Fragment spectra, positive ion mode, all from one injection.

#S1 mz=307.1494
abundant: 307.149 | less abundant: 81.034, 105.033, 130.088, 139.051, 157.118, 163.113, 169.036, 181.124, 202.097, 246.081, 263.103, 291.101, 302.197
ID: Tentative composition C15H24NaO5+. Another ion of the same compound would help confirm this. Observed at 3.1 min.

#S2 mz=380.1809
abundant: 248.138 [C13H18N3O2+ (*n1ccc2ncc(CC(=O)CCCCC)n2c1=O)], 380.179 [C18H26N3O6+ precursor] | less abundant: 98.110, 143.102, 150.060, 172.107 [C7H14N3O2+], 191.041, 200.058, 211.090 [C6H15N2O6+ (loss of C12H11N)], 249.144, 261.048, 265.004, 265.140 [C10H21N2O6+ (loss of C8H5N)], 328.092
ID: Likely CCCCCC(=O)Cc1cnc2ccn(C3OC(CO)C(O)C3O)c(=O)n12 (C18H25N3O6, [M+H]+). Class: Pyrimidine nucleosides. This scan alone may not settle the call. (p = 0.71). Observed at 3.1 min.
Chance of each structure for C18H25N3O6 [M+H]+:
- 71% CCCCCC(=O)Cc1cnc2ccn(C3OC(CO)C(O)C3O)c(=O)n12
- 29% not listed

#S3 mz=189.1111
abundant: 189.112 [C9H17O4+ precursor] | less abundant: 97.101 [C7H13+ (loss of C2H4O4)], 107.080, 125.096 [C8H13O+ (loss of CH2O2 + H2O)], 135.082 [C9H11O+ (loss of 3 H2O)], 153.087, 171.100 [C9H15O3+ (loss of H2O)] | low abundance: 98.108, 101.097 [C6H13O+ (loss of C3H4O3)], 117.066, 143.107 [C8H15O2+ (loss of CH2O2)], 150.058, 153.068, 172.104
ID: Tentatively Azelaic acid, O=C(O)CCCCCCCC(=O)O (C9H16O4, [M+H]+). Class: Fatty Acyls. (p = 0.66). Observed at 3.1 min.
Chance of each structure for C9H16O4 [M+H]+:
- 66% Azelaic acid, O=C(O)CCCCCCCC(=O)O
- 34% not listed

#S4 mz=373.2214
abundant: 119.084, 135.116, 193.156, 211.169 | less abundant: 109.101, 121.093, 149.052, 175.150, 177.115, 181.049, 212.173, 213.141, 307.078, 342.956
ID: Likely formula C19H32O7 ([M+H]+, ion C19H33O7+). Much of the strong signal is not assigned to this ion. Observed at 3.1 min.

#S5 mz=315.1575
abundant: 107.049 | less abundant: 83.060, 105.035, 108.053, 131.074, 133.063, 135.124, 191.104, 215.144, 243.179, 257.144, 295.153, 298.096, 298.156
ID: Tentative composition C19H23O4+. Much of the strong signal is not assigned to this ion. Observed at 3.2 min.

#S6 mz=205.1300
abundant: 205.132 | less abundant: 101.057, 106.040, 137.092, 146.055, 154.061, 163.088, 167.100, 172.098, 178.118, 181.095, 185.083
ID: Tentative composition C10H18N2NaO+. This scan alone may not settle the call. Observed at 3.2 min.

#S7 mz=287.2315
abundant: 184.169 [C11H22NO+ (loss of C4H9NO2)], 185.171 | less abundant: 113.060 [C6H9O2+ (loss of C9H22N2O)], 172.077, 184.205 [C12H26N+ (loss of C3H5NO3)], 194.159, 224.118, 230.003, 232.908, 239.116, 247.042, 287.235 [C15H31N2O3+ precursor] | low abundance: 179.085, 257.080
ID: Tentative composition C15H31N2O3+. This scan alone may not settle the call. (p = 0.90). Observed at 3.3 min.
Chance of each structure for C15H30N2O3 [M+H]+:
- 19% carboxymethyl-dimethyl-[3-(octanoylamino)propyl]azanium, CCCCCCCC(=O)NCCC[N+](C)(C)CC(=O)[O-]
- 81% not listed

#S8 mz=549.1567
abundant: 337.105 [C18H18NaO5+], 338.109, 549.157 [C24H30NaO13+ precursor] | less abundant: 133.971, 182.079, 195.067 [C10H11O4+], 233.074, 281.893, 306.136, 307.098 [C10H20NaO9+], 337.195, 339.134, 357.151, 392.947
ID: Likely formula C24H30O13 ([M+Na]+, ion C24H30NaO13+). Another ion of the same compound would help confirm this. (p = 0.81). Observed at 3.3 min.

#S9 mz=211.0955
abundant: 149.059 [C9H9O2+ (*CCOC(=O)c1ccccc1)] | less abundant: 89.060 [C4H9O2+ (*CCOCCO)], 95.047, 95.088, 105.033 [C7H5O+ benzoyl], 107.039, 139.116, 149.037, 150.062, 153.123, 183.078, 188.972, 201.102, 209.055
ID: Likely 2-(2-Hydroxyethoxy)ethyl benzoate, O=C(OCCOCCO)c1ccccc1 (C11H14O4, [M+H]+). Class: Benzene and substituted derivatives. This scan alone may not settle the call. (p = 0.71). Observed at 3.3 min.
Chance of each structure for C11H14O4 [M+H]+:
- 71% 2-(2-Hydroxyethoxy)ethyl benzoate, O=C(OCCOCCO)c1ccccc1
- 29% not listed

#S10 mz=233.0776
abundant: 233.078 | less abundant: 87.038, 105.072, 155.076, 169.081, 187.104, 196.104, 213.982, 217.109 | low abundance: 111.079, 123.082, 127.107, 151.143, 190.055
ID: Tentative composition C11H14NaO4+. Another ion of the same compound would help confirm this. Observed at 3.3 min.

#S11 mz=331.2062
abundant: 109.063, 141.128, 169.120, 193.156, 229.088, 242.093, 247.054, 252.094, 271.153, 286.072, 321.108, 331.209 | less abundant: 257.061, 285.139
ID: Tentative composition C15H32NaO6+. Another ion of the same compound would help confirm this. Observed at 3.3 min.

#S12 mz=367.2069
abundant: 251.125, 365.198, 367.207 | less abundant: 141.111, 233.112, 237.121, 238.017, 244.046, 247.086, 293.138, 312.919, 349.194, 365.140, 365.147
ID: Tentative composition C18H32NaO6+. Another ion of the same compound would help confirm this. Observed at 3.3 min.

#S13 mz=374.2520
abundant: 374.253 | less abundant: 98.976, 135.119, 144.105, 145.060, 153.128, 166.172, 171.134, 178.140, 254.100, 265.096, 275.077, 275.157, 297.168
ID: Low-mass fragments fit 135.119 C10H15+. No confident formula. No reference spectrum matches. Observed at 3.4 min.

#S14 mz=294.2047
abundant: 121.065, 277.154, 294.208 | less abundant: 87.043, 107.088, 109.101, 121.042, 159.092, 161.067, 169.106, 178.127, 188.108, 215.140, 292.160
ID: Tentative composition C17H28NO3+. Observed at 3.4 min.

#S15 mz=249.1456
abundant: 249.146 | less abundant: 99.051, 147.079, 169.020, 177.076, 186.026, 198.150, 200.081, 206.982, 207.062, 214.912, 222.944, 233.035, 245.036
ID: Tentative composition C13H22NaO3+. Another ion of the same compound would help confirm this. Much of the strong signal is not assigned to this ion. Observed at 3.4 min.

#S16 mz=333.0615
abundant: 113.061 [C6H9O2+], 121.100, 149.062, 181.049, 314.160, 333.063 [C12H14N4NaO4S+ precursor] | less abundant: 125.061 [C7H9O2+], 145.002, 150.065, 159.076, 167.072, 209.098, 229.999 [C8H5N3NaO2S+ (loss of C4H9NO2)], 250.138
ID: Likely Sulfadimethoxine, COc1cc(NS(=O)(=O)c2ccc(N)cc2)nc(OC)n1 or a close isomer (C12H14N4O4S, [M+Na]+). Another ion of the same compound would help confirm this. (p = 0.77). Observed at 3.4 min.

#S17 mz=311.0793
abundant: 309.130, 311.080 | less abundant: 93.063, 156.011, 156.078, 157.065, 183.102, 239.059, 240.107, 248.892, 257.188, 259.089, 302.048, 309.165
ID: Composition C12H15N4O4S+; not identified further. This scan alone may not settle the call. Observed at 3.5 min.

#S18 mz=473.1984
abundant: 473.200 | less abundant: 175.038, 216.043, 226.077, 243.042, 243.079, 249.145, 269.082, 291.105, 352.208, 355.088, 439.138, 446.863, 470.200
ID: Composition C20H34NaO11+; not identified further. Another ion of the same compound would help confirm this. Observed at 3.5 min.

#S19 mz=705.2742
abundant: 181.050 [C9H9O4+], 343.102 [C15H19O9+] | less abundant: 137.061 [C8H9O2+], 140.048, 150.067, 169.103, 182.053, 193.017, 329.179, 347.010 [C8H11O15+], 388.310, 391.182 [C14H31O12+], 413.168 [C16H29O12+], 492.557
ID: Likely formula C35H44O15 ([M+H]+, ion C35H45O15+). Class: Lignan glycosides. This scan alone may not settle the call. (p = 0.91). Observed at 3.5 min.
Chance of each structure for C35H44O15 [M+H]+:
- 14% COc1cc(CC(CO)C(CO)Cc2ccc(OC3OC(COC(=O)c4cc(OC)c(O)c(OC)c4)C(O)C(O)C3O)c(OC)c2)ccc1O (in silico)
- 86% not listed

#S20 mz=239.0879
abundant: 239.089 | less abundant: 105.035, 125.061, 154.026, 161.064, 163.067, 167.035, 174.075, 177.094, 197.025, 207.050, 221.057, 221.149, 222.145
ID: Tentative composition C10H16NaO5+. Another ion of the same compound would help confirm this. Observed at 3.5 min.

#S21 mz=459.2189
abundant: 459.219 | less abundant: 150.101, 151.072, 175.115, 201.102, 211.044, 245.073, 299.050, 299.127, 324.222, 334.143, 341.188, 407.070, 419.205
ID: Composition C20H36NaO10+; not identified further. Another ion of the same compound would help confirm this. Observed at 3.5 min.

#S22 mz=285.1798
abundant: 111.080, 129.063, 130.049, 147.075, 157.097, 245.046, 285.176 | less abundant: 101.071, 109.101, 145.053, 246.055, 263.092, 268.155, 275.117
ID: Neutral losses: NH3 to 268.155. Low-mass fragments fit 101.071 C4H9N2O+. No confident formula. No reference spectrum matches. Observed at 3.6 min.

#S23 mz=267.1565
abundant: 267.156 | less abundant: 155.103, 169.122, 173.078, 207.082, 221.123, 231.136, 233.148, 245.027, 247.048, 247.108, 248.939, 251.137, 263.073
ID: Neutral losses: 2 H2O to 231.136. No confident formula. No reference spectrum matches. Observed at 3.6 min.

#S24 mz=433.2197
abundant: 107.049 [C7H7O+], 307.170 [C21H23O2+ (loss of C3H10O5)], 308.175, 309.172 [C17H25O5+ (loss of C7H8O2)], 349.178 [C23H25O3+ (loss of CH8O4)] | less abundant: 131.051 [C9H7O+], 157.055, 173.062 [C11H9O2+], 173.095 [C12H13O+], 203.064, 221.080 [C12H13O4+], 319.174 [C15H27O7+ (loss of C9H6)], 361.183 [C24H25O3+ (loss of H8O4)], 431.208
ID: Likely formula C24H32O7 ([M+H]+, ion C24H33O7+). This scan alone may not settle the call. (p = 0.90). Observed at 3.6 min.

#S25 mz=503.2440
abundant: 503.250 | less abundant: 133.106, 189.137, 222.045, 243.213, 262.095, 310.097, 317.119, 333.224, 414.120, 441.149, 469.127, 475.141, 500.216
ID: Composition C22H40NaO11+; not identified further. Another ion of the same compound would help confirm this. Observed at 3.6 min.

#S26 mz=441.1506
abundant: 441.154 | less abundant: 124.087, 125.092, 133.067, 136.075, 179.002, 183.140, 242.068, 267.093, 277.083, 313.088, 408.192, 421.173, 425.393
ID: Tentative composition C22H26NaO8+. Another ion of the same compound would help confirm this. Observed at 3.7 min.

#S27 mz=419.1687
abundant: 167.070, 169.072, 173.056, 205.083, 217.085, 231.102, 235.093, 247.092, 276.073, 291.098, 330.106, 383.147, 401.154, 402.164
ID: Composition C22H27O8+; not identified further. This scan alone may not settle the call. Much of the strong signal is not assigned to this ion. Observed at 3.7 min.

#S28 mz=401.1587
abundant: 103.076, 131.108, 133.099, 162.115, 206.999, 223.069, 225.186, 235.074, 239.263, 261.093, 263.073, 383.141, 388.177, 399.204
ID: Tentative composition C22H25O7+. This scan alone may not settle the call. Much of the strong signal is not assigned to this ion. Observed at 3.7 min.

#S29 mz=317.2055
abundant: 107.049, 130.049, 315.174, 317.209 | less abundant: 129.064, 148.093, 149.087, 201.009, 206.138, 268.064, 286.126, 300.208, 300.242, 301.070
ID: Composition C15H29N2O5+; not identified further. This scan alone may not settle the call. Observed at 3.7 min.

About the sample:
Organism or sample type: Homo sapiens
Instrument: maXis
Time: Week 5
Clinical group: healthy
Method: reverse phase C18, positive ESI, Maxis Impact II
Material: skin swab, armpit
Title: Lululemon clothes study
